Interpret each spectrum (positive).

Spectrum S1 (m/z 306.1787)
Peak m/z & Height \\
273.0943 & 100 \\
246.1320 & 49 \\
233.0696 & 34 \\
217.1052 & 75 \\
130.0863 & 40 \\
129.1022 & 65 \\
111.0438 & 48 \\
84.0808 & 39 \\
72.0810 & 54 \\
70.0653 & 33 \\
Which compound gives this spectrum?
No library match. Formula: undetermined. Small ions: 130.0863 C6H12NO2+, 129.1022 C6H13N2O+, 84.0808 C5H10N+, 72.0810 C4H10N+, 70.0653 C4H8N+. Elutes at 1.0 min.

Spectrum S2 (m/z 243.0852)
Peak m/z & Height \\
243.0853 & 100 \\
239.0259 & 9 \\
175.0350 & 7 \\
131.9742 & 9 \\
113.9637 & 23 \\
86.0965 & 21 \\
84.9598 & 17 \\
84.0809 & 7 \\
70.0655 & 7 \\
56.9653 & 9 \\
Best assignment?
Best ion formula, uncertain: C10H12N4NaO2+. This ion alone may not settle the call. Elutes at 0.8 min.

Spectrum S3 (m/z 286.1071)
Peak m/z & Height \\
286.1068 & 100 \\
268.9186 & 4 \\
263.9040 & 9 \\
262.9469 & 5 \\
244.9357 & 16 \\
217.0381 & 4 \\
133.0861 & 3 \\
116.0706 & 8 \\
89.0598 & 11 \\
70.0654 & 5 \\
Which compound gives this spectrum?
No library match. Formula: undetermined. Small ions: 116.0706 C5H10NO2+, 89.0598 C4H9O2+, 70.0654 C4H8N+. Elutes at 1.5 min.

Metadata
Organism or sample type: Homo sapiens
Acquired on: Q Exactive
Study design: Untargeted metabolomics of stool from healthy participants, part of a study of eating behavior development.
This injection: material: stool; method: C18 RP-UHPLC, Q Exactive, positive mode; extract: ethanol-water (9:1); clinical group: healthy
Data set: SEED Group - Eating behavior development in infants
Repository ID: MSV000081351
